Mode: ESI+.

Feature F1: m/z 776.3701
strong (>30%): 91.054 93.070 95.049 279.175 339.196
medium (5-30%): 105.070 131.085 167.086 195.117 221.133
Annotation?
Ion C36H58NO17+, likely [M+NH4]+ of C36H54O17; structure open. Confidence 0.85. It comes off at 5.4 min.
Peak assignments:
91.054: C7H7+
93.070: C7H9+
95.049: C6H7O+
105.070: C8H9+
131.085: C10H11+
167.086: C13H11+
195.117: C15H15+
221.133: C17H17+
279.175: C20H23O+
339.196: C22H27O3+

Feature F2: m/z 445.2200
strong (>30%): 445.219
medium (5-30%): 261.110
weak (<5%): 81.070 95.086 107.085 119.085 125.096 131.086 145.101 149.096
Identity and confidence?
Best ion formula, uncertain: C23H34NaO7+. Another ion of the same compound would help confirm this. Confidence 0.51. It comes off at 5.4 min.
Peak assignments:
81.070: C6H9+
95.086: C7H11+
107.085: C8H11+
119.085: C9H11+
125.096: C8H13O+
131.086: C10H11+
145.101: C11H13+
149.096: C10H13O+
261.110: C13H18NaO4+ loss of C10H16O3
445.219: C23H34NaO7+ precursor

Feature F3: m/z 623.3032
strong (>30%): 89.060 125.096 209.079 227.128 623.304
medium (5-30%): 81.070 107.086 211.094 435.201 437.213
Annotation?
Best ion formula, uncertain: C30H48NaO12+. Confidence 0.58. It comes off at 5.5 min.
Peak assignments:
81.070: C6H9+
89.060: C4H9O2+
107.086: C8H11+
125.096: C8H13O+
209.079: C9H14NaO4+
211.094: C9H16NaO4+
227.128: C12H19O4+
623.304: C30H48NaO12+ precursor

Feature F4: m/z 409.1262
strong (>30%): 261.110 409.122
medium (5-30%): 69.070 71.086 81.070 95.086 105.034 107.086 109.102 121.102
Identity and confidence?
Ion C21H22NaO7+, likely [M+Na]+ of C21H22O7; structure open. Confidence 0.84. It comes off at 5.5 min.
Peak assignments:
69.070: C5H9+
71.086: C5H11+
81.070: C6H9+
95.086: C7H11+
105.034: C7H5O+
107.086: C8H11+
109.102: C8H13+
121.102: C9H13+
261.110: C13H18NaO4+ loss of C8H4O3
409.122: C21H22NaO7+ precursor

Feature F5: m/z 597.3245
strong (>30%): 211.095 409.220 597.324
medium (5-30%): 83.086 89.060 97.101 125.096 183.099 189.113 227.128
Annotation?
Best ion formula, uncertain: C29H50NaO11+. It comes off at 5.5 min.
Peak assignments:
83.086: C6H11+
89.060: C4H9O2+
97.101: C7H13+
125.096: C8H13O+
183.099: C8H16NaO3+
189.113: C9H17O4+
211.095: C9H16NaO4+
227.128: C12H19O4+
409.220: C20H34NaO7+ loss of C9H16O4
597.324: C29H50NaO11+ precursor

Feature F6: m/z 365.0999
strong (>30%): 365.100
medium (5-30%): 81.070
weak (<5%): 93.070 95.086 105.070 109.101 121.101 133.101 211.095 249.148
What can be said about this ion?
Best ion formula, uncertain: C19H18NaO6+. Confidence 0.69. It comes off at 5.5 min.
Peak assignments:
81.070: C6H9+
93.070: C7H9+
95.086: C7H11+
105.070: C8H9+
109.101: C8H13+
121.101: C9H13+
133.101: C10H13+
365.100: C19H18NaO6+ precursor

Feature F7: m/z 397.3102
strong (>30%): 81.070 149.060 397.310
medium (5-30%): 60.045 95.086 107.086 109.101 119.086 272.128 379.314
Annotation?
Best ion formula, uncertain: C27H41O2+. Confidence 0.68. It comes off at 5.5 min.
Candidates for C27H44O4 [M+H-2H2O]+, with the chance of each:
Calcitetrol, C=C1C(=CC=C2CCCC3(C)C2CCC3C(C)CCC(O)C(C)(C)O)CC(O)CC1O: 10%
not listed: 90%
Peak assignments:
81.070: C6H9+
95.086: C7H11+
107.086: C8H11+
109.101: C8H13+
119.086: C9H11+
149.060: C9H9O2+
397.310: C27H41O2+ precursor

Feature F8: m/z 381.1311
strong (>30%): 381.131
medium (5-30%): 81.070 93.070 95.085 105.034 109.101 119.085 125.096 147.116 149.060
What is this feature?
Best ion formula, uncertain: C20H22NaO6+. A better scan would help confirm this. Confidence 0.81. It comes off at 5.5 min.
Candidates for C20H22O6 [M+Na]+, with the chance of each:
pinoresinol, COc1cc(C2OCC3C(c4ccc(O)c(OC)c4)OCC23)ccc1O: 10%
Columbin, CC12CC(c3ccoc3)OC(=O)C1CCC1(C)C2C2C=CC1(O)C(=O)O2: 3%
not listed: 87%
Peak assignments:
81.070: C6H9+
93.070: C7H9+
95.085: C7H11+
105.034: C7H5O+
109.101: C8H13+
119.085: C9H11+
125.096: C8H13O+
147.116: C11H15+
149.060: C9H9O2+
381.131: C20H22NaO6+ precursor

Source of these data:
Source: Homo sapiens
Mass spectrometer: Q Exactive
Run details: swab type: S2; extract: 50% methanol; material: feces; method: C18 RP-UHPLC Q Exactive positive
Dataset: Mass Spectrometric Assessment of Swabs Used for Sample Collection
Keywords: Swab, metabolomics, GNPS, feces
